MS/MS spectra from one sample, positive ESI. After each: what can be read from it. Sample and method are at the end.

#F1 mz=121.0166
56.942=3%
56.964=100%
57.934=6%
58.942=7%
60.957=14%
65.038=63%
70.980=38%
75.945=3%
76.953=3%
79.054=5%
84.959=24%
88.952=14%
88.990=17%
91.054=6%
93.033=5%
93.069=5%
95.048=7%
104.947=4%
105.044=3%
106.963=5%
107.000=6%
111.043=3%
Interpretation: Probably not a sample metabolite as such: calcium adduct ion, CaC2H9O3+. (p = 0.84). tR 8.6 min.

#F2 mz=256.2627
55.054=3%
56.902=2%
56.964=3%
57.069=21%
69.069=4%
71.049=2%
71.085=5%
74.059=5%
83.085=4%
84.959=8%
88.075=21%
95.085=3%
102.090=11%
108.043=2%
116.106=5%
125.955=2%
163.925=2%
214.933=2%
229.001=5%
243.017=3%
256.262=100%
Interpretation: Likely Palmitamide, CCCCCCCCCCCCCCCC(N)=O or a close isomer (C16H33NO, [M+H]+). Likely class: Fatty Acyls. (p = 0.76). tR 8.6 min.
Possible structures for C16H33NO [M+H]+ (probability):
- Palmitamide, CCCCCCCCCCCCCCCC(N)=O: 0.44
- other: 0.56
Peak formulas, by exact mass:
- 55.054: C4H7+
- 57.069: C4H9+
- 69.069: C5H9+
- 71.049: C4H7O+
- 71.085: C5H11+
- 74.059: C3H8NO+
- 83.085: C6H11+
- 88.075: C4H10NO+
- 95.085: C7H11+
- 102.090: C5H12NO+
- 116.106: C6H14NO+
- 256.262: C16H34NO+ (precursor)

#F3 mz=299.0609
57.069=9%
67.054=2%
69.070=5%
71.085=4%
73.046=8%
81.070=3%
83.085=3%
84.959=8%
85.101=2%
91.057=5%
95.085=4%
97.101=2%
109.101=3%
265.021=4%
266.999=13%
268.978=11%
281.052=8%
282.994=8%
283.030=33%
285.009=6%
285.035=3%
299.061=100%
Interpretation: Low-mass fragments fit 97.101 C7H13+, 95.085 C7H11+, 85.101 C6H13+, 83.085 C6H11+, 81.070 C6H9+, 71.085 C5H11+, 69.070 C5H9+, 67.054 C5H7+, 57.069 C4H9+. tR 8.6 min.

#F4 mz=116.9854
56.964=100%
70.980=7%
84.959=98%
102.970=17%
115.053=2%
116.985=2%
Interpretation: Reads as inorganic or metal-containing ion. (p = 0.80). tR 8.6 min.

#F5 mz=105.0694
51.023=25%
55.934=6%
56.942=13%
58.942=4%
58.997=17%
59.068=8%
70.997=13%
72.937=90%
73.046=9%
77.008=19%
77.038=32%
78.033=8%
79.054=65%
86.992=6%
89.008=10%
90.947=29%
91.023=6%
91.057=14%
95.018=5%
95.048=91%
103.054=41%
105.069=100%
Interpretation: Best ion formula, uncertain: C8H9+. tR 8.6 min.

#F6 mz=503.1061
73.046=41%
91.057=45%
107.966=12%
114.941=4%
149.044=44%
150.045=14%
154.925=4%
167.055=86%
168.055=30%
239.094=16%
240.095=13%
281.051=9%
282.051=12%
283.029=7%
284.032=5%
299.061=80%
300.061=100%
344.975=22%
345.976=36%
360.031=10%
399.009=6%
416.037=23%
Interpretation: Reads as siloxane background ion. (p = 0.95). tR 8.6 min.

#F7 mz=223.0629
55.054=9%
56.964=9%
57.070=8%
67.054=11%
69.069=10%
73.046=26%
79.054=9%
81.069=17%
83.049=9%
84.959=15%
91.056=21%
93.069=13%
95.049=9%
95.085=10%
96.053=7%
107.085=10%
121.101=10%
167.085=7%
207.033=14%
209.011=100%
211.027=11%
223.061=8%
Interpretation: Low-mass fragments fit 107.085 C8H11+, 95.085 C7H11+, 93.069 C7H9+, 83.049 C5H7O+, 81.069 C6H9+, 79.054 C6H7+, 69.069 C5H9+, 67.054 C5H7+, 57.070 C4H9+, 55.054 C4H7+. tR 8.6 min.

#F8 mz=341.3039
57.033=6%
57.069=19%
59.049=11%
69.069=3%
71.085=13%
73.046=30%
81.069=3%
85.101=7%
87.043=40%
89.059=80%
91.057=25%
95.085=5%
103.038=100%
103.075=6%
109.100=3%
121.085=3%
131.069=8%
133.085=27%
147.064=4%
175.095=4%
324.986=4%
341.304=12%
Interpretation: Best ion formula, uncertain: C21H41O3+. (p = 0.52). tR 8.6 min.
Peak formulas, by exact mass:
- 57.033: C3H5O+
- 57.069: C4H9+
- 59.049: C3H7O+
- 71.085: C5H11+
- 85.101: C6H13+
- 87.043: C4H7O2+
- 95.085: C7H11+
- 103.038: C4H7O3+
- 103.075: C5H11O2+
- 131.069: C6H11O3+
- 341.304: C21H41O3+ (precursor)

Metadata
Organism or sample type: Homo sapiens
MS platform: Orbitrap Fusion Lumos
Group: suite 2 material C
Extract: cold ethanol protein precipitation
Material: plasma (NIST RM 8231 suite)
Method: C18 HSS T3, positive mode
Project: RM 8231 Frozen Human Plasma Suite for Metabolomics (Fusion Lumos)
